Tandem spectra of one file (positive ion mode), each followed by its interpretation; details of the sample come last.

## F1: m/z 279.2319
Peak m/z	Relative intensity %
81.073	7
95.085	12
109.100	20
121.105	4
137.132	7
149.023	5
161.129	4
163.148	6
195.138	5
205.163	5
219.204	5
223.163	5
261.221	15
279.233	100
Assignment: Composition C18H31O2+; not identified further. Retention time: 363 s.

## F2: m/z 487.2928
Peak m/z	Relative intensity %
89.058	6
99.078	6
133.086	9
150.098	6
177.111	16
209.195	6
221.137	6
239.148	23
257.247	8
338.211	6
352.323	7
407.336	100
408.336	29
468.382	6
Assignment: Ion formula probably C30H44ClO3+. This scan alone may not settle the call. Much of the strong signal is not assigned to this ion. Retention time: 365 s.

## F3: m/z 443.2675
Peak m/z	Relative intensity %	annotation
95.087	14
125.093	9
139.111	8
151.117	8
165.136	8
177.106	8
237.221	8	C16H29O+
279.230	6
301.268	7
363.309	100	C20H43O5+ (loss of SO3)
364.320	9
384.288	9
395.249	9	C19H39O6S+ (loss of CH4O2)
423.336	6
Assignment: [M+H]+ of C20H42O8S; a weak lead is CCCCCCCCCCCCOCCOCCOCCOCCOS(=O)(=O)O or something close to it. This scan alone may not settle the call. Retention time: 365 s.
Structure candidates for C20H42O8S [M+H]+, most likely first: CCCCCCCCCCCCOCCOCCOCCOCCOS(=O)(=O)O (0.53) | not listed (0.47)

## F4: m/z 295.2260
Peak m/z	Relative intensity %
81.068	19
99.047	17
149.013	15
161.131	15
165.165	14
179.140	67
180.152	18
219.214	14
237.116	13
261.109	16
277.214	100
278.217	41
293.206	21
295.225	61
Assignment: Ion C18H31O3+, likely [M+H]+ of C18H30O3; structure open. Retention time: 365 s.

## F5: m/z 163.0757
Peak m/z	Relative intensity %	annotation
105.033	27	C7H5O+ (loss of C3H6O)
105.978	1
106.039	2
131.046	1
163.076	100	precursor
Assignment: Ion formula probably C10H11O2+. Possibly formed in the source. Retention time: 369 s.

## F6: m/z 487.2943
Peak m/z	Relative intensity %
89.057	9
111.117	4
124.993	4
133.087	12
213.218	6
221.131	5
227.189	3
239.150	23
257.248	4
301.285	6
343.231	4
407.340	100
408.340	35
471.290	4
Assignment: Ion formula probably C30H44ClO3+. This scan alone may not settle the call. Much of the strong signal is not assigned to this ion. Retention time: 369 s.

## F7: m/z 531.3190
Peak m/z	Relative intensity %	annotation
89.059	4
133.087	8	C6H13O3+
150.060	3
177.111	7
253.126	3
265.166	9	C12H25O6+
273.221	3
283.175	21
302.273	3
451.362	100	C24H51O7+ (loss of SO3)
452.366	23
453.367	4
529.347	7
531.315	7	precursor
Assignment: [M+H]+ of C24H50O10S; a weak lead is CCCCCCCCCCCCOCCOCCOCCOCCOCCOCCOS(=O)(=O)O or something close to it. Likely class: Organic sulfuric acids and derivatives. Retention time: 370 s.
Structure candidates for C24H50O10S [M+H]+, most likely first: CCCCCCCCCCCCOCCOCCOCCOCCOCCOCCOS(=O)(=O)O (0.63) | not listed (0.37)

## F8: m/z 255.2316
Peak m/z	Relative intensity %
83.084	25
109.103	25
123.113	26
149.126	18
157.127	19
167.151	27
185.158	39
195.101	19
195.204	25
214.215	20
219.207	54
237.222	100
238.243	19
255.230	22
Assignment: Ion C16H31O2+, likely [M+H]+ of C16H30O2; structure open. Much of the strong signal is not assigned to this ion. Retention time: 373 s.

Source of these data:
Source: Homo sapiens
Mass spectrometer: maXis
Study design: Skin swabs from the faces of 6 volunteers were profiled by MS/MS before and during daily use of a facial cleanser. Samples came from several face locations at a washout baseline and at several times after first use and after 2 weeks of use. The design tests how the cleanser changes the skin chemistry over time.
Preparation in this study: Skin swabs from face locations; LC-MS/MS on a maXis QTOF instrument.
Sample metadata: material: facial skin swab; treatment: Colgate facial cleanser; time: day 1, 8 hours after first use
Project: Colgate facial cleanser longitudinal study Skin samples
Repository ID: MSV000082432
